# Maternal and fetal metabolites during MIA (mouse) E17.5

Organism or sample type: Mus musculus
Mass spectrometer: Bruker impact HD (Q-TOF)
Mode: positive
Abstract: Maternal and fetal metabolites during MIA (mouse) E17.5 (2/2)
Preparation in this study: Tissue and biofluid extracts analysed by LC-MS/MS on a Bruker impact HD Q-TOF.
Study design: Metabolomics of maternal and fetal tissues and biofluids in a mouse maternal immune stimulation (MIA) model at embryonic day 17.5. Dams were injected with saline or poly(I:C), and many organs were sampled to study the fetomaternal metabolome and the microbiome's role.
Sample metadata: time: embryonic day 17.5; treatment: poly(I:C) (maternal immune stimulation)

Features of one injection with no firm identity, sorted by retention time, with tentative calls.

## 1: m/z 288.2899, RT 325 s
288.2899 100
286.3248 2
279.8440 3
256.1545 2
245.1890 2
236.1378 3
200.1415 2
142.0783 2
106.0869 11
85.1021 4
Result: Composition C17H38NO2+; not identified further.

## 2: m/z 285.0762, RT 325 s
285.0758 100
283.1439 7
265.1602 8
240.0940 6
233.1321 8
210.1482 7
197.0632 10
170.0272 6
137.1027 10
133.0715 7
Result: Ion formula probably C16H13O5+. A better scan would help confirm this.

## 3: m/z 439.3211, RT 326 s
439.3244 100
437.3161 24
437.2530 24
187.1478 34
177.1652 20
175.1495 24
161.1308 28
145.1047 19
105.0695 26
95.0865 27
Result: Main product ions: 187.1478 C14H19+, 177.1652 C13H21+, 175.1495 C13H19+, 105.0695 C8H9+, 95.0865 C7H11+. Composition C29H43O3+; not identified further.

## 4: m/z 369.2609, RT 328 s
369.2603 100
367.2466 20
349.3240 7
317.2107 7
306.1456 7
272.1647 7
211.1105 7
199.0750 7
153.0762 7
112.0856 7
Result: Ion formula probably C19H38NaO5+. This ion alone may not settle the call.

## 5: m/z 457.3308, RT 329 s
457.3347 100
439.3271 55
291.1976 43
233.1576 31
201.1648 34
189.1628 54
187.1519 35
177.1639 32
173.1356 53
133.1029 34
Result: Fragment formulas: 291.1976 C18H27O3+, 201.1648 C15H21+, 189.1628 C14H21+. Ion formula probably C29H45O4+. Some main peaks are unassigned, so the spectrum may be mixed.

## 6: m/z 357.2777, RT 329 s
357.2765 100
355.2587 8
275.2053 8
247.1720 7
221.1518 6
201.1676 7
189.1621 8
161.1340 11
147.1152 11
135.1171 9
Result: Main product ions: 161.1340 C12H17+, 135.1171 C10H15+. Ion formula probably C24H37O2+.

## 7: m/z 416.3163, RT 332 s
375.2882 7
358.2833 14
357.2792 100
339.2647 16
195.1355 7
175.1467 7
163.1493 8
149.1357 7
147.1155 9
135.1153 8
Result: Composition C26H42NO3+; not identified further. A better scan would help confirm this.

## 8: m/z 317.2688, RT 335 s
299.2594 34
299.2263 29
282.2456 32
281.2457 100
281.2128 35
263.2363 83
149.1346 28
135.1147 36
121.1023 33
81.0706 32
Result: Precursor loses H2O to 299.2594, 3 H2O to 263.2363. Tentatively 9,10-Dihydroxystearic acid, CCCCCCCCC(O)C(O)CCCCCCCC(=O)O or a related isomer (C18H36O4, [M+H]+). Some main peaks are unassigned, so the spectrum may be mixed.

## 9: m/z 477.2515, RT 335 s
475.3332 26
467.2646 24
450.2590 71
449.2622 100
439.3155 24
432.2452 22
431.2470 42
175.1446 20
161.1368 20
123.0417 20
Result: Precursor loses CH2O2 to 431.2470.

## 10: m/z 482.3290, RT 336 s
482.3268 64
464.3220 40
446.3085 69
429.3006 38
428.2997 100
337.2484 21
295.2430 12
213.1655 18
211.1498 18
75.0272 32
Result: Precursor loses 2 H2O to 446.3085, 3 H2O to 428.2997. Peaks explained: 446.3085 C27H44NO2S+, 428.2997 C27H42NOS+. Tentatively CSCCNC(=O)CCC(C)C1CCC2C3C(O)CC4CC(O)CCC4(C)C3CC(O)C12C or a related isomer (C27H47NO4S, [M+H]+). Likely class: Steroids and steroid derivatives.
Possible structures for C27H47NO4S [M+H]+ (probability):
  CSCCNC(=O)CCC(C)C1CCC2C3C(O)CC4CC(O)CCC4(C)C3CC(O)C12C, p=41%
  CSCCNC(=O)CCC(C)C1CCC2C3C(O)C(O)C4CC(O)CCC4(C)C3CCC12C, p=12%
  other, p=47%

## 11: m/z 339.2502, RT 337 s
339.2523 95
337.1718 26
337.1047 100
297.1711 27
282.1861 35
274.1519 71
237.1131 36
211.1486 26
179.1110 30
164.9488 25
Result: Composition C18H36NaO4+; not identified further. This ion alone may not settle the call. Some main peaks are unassigned, so the spectrum may be mixed.

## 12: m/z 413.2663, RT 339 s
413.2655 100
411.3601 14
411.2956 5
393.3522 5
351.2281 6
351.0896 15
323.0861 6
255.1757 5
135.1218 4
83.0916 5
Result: Composition C24H38NaO4+; not identified further. This ion alone may not settle the call.

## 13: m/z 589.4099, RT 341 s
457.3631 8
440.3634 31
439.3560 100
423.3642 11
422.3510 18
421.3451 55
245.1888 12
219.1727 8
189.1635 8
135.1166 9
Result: Likely formula C35H56O7 ([M+H]+, ion C35H57O7+).

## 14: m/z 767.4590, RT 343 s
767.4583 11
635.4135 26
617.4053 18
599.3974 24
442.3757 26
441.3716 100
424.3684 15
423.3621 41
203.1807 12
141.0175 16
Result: Precursor loses C5H8O4 to 635.4135. Main product ions: 635.4135 C36H59O9+, 617.4053 C36H57O8+, 441.3716 C30H49O2+, 423.3621 C30H47O+, 203.1807 C15H23+, 141.0175 C6H5O4+. Tentatively Soyasaponin IV, CC1(C)CC(O)C2(C)CCC3(C)C(=CCC4C5(C)CCC(OC6OC(C(=O)O)C(O)C(O)C6OC6OCC(O)C(O)C6O)C(C)(CO)C5CCC43C)C2C1 or a related isomer (C41H66O13, [M+H]+).
Possible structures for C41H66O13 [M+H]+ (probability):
  Soyasaponin IV, CC1(C)CC(O)C2(C)CCC3(C)C(=CCC4C5(C)CCC(OC6OC(C(=O)O)C(O)C(O)C6OC6OCC(O)C(O)C6O)C(C)(CO)C5CCC43C)C2C1, p=16%
  other, p=84%

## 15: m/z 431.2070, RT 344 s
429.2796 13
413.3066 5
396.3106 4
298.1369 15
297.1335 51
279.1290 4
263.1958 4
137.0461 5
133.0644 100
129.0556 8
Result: Ion formula probably C24H31O7+. A better scan would help confirm this.

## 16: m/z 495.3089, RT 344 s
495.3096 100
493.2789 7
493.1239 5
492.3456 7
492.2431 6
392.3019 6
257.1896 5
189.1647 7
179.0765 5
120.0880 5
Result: Ion formula probably C29H44NaO5+. This ion alone may not settle the call.

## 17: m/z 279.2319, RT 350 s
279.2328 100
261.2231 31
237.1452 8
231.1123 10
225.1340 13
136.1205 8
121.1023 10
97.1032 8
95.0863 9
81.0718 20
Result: Precursor loses H2O to 261.2231. Fragments: 261.2231 C18H29O+, 121.1023 C9H13+, 95.0863 C7H11+. Composition C18H31O2+; not identified further.

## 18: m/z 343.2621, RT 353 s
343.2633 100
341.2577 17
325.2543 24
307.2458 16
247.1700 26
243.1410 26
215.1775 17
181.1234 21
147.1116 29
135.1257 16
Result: Composition C23H35O2+; not identified further. A better scan would help confirm this.

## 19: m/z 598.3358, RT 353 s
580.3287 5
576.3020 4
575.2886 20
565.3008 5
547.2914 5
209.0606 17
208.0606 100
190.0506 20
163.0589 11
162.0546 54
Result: Formula candidates: C34H48NO8+ 0.54. Top candidate: [M+H]+ of C34H47NO8. Under C34H48NO8+: main product ions: 208.0606 C10H10NO4+, 190.0506 C10H8NO3+, 162.0546 C9H8NO2+.

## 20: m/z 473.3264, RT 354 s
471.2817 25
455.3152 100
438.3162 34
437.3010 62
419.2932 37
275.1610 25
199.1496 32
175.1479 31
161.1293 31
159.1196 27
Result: Precursor loses H2O to 455.3152, 3 H2O to 419.2932. Peaks explained: 455.3152 C29H43O4+, 419.2932 C29H39O2+. Ion formula probably C29H45O5+.

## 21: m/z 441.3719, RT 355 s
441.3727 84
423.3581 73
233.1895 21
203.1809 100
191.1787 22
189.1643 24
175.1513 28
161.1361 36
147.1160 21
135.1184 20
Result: Main product ions: 203.1809 C15H23+, 191.1787 C14H23+, 189.1643 C14H21+. Composition C30H49O2+; not identified further.

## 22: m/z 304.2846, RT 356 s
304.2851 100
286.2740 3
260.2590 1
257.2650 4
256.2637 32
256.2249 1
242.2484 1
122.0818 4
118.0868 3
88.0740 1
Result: Main product ions: 286.2740 C17H36NO2+, 256.2637 C16H34NO+, 122.0818 C4H12NO3+, 118.0868 C5H12NO2+. Tentatively N,N-bis(2-hydroxyethyl)tridecan-1-amine oxide, CCCCCCCCCCCCC[N+]([O-])(CCO)CCO or a related isomer (C17H37NO3, [M+H]+). Likely class: Organonitrogen compounds.
Possible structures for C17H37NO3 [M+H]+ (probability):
  N,N-bis(2-hydroxyethyl)tridecan-1-amine oxide, CCCCCCCCCCCCC[N+]([O-])(CCO)CCO, p=40%
  other, p=60%

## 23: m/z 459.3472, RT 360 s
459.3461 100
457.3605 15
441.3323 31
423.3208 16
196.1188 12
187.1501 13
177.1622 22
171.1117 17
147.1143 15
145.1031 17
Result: Composition C29H47O4+; not identified further. A better scan would help confirm this.

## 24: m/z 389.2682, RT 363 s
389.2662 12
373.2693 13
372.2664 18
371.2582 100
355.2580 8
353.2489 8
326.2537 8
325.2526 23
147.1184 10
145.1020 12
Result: Precursor loses H2O to 371.2582, CH2O2 + H2O to 325.2526. Fragment formulas: 371.2582 C24H35O3+, 353.2489 C24H33O2+, 325.2526 C23H33O+, 145.1020 C11H13+. Tentatively 3,12-Diketocholanic acid, CC(CCC(=O)O)C1CCC2C3CCC4CC(=O)CCC4(C)C3CC(=O)C12C or a related isomer (C24H36O4, [M+H]+). Likely class: Steroids and steroid derivatives.
Possible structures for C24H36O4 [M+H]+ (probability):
  3,12-Diketocholanic acid, CC(CCC(=O)O)C1CCC2C3CCC4CC(=O)CCC4(C)C3CC(=O)C12C, p=32%
  7,12-Dioxo-5beta-cholan-24-oic acid, CC(CCC(=O)O)C1CCC2C3C(=O)CC4CCCCC4(C)C3CC(=O)C12C, p=5%
  other, p=63%

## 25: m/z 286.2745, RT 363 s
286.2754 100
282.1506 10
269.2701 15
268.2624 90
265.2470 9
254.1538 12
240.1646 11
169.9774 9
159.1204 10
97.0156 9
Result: Likely formula C17H35NO2 ([M+H]+, ion C17H36NO2+).

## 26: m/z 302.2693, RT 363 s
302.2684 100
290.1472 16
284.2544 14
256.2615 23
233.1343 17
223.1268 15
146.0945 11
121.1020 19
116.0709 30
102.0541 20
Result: Fragment formulas: 121.1020 C9H13+, 116.0709 C5H10NO2+, 102.0541 C4H8NO2+. Ion formula probably C17H36NO3+.

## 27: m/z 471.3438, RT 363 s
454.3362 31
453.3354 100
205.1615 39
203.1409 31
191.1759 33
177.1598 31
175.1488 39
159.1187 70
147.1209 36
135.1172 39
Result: Precursor loses H2O to 453.3354. Small ions: 135.1172 C10H15+.

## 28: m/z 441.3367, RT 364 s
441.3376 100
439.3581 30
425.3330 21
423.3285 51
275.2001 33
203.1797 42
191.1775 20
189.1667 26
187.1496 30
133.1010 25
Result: Precursor loses H2O to 423.3285. Fragments: 423.3285 C29H43O2+, 203.1797 C15H23+. Composition C29H45O3+; not identified further.

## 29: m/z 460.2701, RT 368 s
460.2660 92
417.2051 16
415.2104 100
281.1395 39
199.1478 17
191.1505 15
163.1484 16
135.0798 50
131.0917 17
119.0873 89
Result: Precursor loses C2H7N to 415.2104. Small ions: 163.1484 C12H19+.

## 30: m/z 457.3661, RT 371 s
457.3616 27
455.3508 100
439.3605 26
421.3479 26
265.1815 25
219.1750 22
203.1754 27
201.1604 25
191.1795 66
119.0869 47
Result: Precursor loses 2 H2O to 421.3479. Composition C30H49O3+; not identified further. Likely class: Prenol lipids.
Possible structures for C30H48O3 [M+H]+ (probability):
  Oleanolic acid, CC1(C)CCC2(C(=O)O)CCC3(C)C(=CCC4C5(C)CCC(O)C(C)(C)C5CCC43C)C2C1, p=18%
  Ursolic acid, CC1CCC2(C(=O)O)CCC3(C)C(=CCC4C5(C)CCC(O)C(C)(C)C5CCC43C)C2C1C, p=10%
  Katonic acid, CC1(C(=O)O)CCC2(C)CCC3(C)C(=CCC4C5(C)CCC(O)C(C)(C)C5CCC43C)C2C1, p=5%
  other, p=67%

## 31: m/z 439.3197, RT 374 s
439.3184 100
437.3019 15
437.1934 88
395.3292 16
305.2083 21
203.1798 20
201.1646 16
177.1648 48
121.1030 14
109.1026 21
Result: Precursor loses CO2 to 395.3292. Ion formula probably C29H43O3+. A better scan would help confirm this.

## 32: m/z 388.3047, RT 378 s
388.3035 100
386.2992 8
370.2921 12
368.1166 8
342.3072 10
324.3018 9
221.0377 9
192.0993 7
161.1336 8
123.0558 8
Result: Precursor loses H2O to 370.2921. Ion formula probably C21H42NO5+. A better scan would help confirm this.

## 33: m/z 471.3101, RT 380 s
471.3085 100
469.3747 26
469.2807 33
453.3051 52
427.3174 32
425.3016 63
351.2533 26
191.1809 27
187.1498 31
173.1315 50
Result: Main product ions: 187.1498 C14H19+, 173.1315 C13H17+. Composition C29H43O5+; not identified further.

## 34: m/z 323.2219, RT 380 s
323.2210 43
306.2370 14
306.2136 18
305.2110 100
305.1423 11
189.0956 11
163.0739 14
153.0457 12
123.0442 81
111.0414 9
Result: Precursor loses H2O to 305.2110. Assigned ions: 305.2110 C19H29O3+, 123.0442 C7H7O2+. Likely formula C19H30O4 ([M+H]+, ion C19H31O4+).
